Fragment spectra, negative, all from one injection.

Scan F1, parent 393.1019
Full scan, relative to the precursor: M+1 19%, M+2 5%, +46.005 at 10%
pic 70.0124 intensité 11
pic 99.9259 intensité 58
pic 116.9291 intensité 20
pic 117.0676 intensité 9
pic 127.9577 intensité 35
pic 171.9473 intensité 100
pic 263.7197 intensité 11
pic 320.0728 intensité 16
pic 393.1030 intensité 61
Reads as metal adduct ion. Elutes at 4.7 min. Energy setting: 30.

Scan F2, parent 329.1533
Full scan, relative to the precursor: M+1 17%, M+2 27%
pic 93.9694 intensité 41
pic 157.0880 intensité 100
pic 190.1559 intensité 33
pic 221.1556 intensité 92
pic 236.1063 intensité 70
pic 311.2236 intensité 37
[M+Cl]- of C17H26O4; best candidate, uncertain: CC(C)(C)C1=CC(O)(CCC(=O)O)C=C(C(C)(C)C)C1=O. Another ion of the same compound would help confirm this. Elutes at 4.7 min. Energy setting: 30.
Peaks: m/z 157.0880 C8H13O3- | m/z 221.1556 C14H21O2-

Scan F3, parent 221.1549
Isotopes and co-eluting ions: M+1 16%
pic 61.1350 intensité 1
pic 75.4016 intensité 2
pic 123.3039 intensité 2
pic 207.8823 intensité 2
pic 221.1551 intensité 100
Ion formula C14H21O2-; adduct and structure open. Possibly formed in the source. Elutes at 4.7 min. Energy setting: 30.

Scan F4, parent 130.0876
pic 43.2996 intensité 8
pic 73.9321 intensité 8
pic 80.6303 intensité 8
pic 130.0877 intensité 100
Ion formula C6H12NO2-; adduct and structure open. A better scan would help confirm this. Elutes at 4.7 min. Energy setting: 30.

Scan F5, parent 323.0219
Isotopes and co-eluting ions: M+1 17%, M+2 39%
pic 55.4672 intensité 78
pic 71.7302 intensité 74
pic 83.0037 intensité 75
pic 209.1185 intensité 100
Reads as inorganic or metal-containing ion. A better scan would help confirm this. Elutes at 4.7 min. Energy setting: 30.

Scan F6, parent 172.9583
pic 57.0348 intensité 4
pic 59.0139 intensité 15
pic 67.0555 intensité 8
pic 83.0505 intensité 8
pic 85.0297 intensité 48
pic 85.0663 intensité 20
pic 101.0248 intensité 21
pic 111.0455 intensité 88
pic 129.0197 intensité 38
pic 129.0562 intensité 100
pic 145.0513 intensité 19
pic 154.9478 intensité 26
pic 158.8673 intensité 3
Unassigned. The spectrum may be mixed. Elutes at 4.7 min. Energy setting: 30.

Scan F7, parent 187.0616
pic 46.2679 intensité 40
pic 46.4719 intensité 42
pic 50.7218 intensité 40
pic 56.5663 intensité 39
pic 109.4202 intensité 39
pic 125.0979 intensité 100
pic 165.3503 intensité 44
Best ion formula, uncertain: C8H11O5-. A better scan would help confirm this. Some main peaks are unassigned, so the spectrum may be mixed. Elutes at 4.7 min. Energy setting: 30.

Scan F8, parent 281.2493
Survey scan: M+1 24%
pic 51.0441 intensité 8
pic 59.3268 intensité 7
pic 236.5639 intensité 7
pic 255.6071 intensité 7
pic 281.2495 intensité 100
Best ion formula, uncertain: C18H33O2-. A better scan would help confirm this. Elutes at 4.7 min. Energy setting: 30.

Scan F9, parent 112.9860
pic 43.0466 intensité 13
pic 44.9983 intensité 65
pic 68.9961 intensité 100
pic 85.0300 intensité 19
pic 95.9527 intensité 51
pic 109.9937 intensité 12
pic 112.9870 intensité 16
[M-H]- of C2HF3O2; best candidate, uncertain: Trifluoroacetic acid, O=C(O)C(F)(F)F. Some main peaks are unassigned, so the spectrum may be mixed. Elutes at 4.7 min. Energy setting: 30.

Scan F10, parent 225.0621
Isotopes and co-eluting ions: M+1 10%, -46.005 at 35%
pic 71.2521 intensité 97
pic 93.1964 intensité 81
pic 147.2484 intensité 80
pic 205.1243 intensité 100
Ion formula C7H13O8-; adduct and structure open. A better scan would help confirm this. Some main peaks are unassigned, so the spectrum may be mixed. Elutes at 4.8 min. Energy setting: 30.

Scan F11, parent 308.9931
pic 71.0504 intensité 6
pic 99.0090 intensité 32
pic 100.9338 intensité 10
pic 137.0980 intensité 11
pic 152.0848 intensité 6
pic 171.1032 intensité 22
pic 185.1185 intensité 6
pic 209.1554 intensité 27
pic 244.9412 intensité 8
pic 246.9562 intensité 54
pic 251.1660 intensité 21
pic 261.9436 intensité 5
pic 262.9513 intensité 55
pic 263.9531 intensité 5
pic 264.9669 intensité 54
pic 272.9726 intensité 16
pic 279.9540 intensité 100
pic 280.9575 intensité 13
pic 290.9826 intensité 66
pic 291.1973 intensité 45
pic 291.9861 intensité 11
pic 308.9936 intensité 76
Reads as inorganic or metal-containing ion. Elutes at 4.8 min. Energy setting: 30.

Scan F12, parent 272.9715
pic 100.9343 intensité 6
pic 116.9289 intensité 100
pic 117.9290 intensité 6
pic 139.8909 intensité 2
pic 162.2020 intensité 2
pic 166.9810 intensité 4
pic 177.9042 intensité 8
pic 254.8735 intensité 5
Reads as inorganic or metal-containing ion. The spectrum may be mixed. Elutes at 4.8 min. Energy setting: 30.

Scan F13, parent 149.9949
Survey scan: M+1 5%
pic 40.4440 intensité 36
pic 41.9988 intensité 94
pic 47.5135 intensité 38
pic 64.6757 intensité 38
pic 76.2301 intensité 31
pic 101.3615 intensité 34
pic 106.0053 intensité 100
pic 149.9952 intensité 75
Ion C5N3O3-, likely [M-H]- of C5HN3O3; structure open. Elutes at 4.8 min. Energy setting: 30.

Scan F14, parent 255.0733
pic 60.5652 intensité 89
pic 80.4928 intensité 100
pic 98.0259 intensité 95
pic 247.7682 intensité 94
Best ion formula, uncertain: C8H15O9-. Another ion of the same compound would help confirm this. Elutes at 4.8 min. Energy setting: 30.

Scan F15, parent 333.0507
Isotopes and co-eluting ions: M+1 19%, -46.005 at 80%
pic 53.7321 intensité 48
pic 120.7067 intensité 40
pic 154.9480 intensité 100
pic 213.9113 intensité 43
Reads as inorganic or metal-containing ion. A better scan would help confirm this. Elutes at 4.8 min. Energy setting: 30.

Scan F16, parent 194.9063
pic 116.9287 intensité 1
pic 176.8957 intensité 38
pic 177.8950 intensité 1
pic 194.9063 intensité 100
Reads as inorganic or metal-containing ion. Elutes at 4.8 min. Energy setting: 30.

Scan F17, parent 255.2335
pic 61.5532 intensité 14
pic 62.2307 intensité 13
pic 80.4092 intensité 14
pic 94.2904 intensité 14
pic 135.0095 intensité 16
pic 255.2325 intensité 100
Ion formula C16H31O2-; adduct and structure open. A better scan would help confirm this. The spectrum may be mixed. Elutes at 4.8 min. Energy setting: 30.

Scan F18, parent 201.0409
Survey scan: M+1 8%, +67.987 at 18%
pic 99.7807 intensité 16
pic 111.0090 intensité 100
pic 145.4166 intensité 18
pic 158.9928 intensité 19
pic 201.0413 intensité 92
Ion formula C8H9O6-; adduct and structure open. A better scan would help confirm this. Elutes at 4.8 min. Energy setting: 30.
Peaks: m/z 111.0090 C5H3O3- | m/z 201.0413 C8H9O6- precursor
Possible structures for C8H10O6 [M-H]- (probability): 0.24 2-(1,2-dihydroxypropyl)-1,3-dioxepine-4,7-dione, CC(O)C(O)C1OC(=O)C=CC(=O)O1 | 0.10 [5-(2-hydroxyethyl)-2-oxo-1,3-dioxol-4-yl]methyl acetate, CC(=O)OCc1oc(=O)oc1CCO | 0.08 2-[2-(2-ethoxy-2-oxoethyl)-3-oxooxiran-2-yl]acetic acid, CCOC(=O)CC1(CC(=O)O)OC1=O | 0.58 something else

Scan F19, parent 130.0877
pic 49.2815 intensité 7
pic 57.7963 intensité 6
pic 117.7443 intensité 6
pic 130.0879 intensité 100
Ion formula C6H12NO2-; adduct and structure open. A better scan would help confirm this. Elutes at 4.8 min. Energy setting: 30.

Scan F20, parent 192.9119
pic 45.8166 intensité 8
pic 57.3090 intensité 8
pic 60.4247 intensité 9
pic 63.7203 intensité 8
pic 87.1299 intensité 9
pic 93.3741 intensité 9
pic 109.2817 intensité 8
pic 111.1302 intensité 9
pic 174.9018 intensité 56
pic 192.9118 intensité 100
Reads as inorganic or metal-containing ion. A better scan would help confirm this. Elutes at 4.8 min. Energy setting: 30.

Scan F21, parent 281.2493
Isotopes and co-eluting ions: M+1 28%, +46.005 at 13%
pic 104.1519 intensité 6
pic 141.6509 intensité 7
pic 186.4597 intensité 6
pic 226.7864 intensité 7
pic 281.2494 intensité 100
Ion formula C18H33O2-; adduct and structure open. A better scan would help confirm this. Elutes at 4.8 min. Energy setting: 30.

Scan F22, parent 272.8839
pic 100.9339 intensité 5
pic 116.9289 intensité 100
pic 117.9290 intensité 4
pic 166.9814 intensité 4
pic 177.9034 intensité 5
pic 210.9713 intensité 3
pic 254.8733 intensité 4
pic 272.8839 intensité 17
Reads as inorganic or metal-containing ion. Elutes at 4.8 min. Energy setting: 30.

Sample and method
Acquired on: Thermo Orbitrap Exploris 120
Preparation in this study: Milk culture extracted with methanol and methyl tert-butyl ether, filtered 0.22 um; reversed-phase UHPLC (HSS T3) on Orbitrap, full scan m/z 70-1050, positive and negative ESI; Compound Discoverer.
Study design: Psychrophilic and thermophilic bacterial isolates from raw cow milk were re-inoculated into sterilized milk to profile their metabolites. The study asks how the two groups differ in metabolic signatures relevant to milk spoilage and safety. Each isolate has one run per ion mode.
Run details: material: sterilized milk culture; strain: isolate CR2; treatment: thermophilic isolate inoculated, 55 C for 48 hours; group: thermophile; method: negative ion mode
Dataset: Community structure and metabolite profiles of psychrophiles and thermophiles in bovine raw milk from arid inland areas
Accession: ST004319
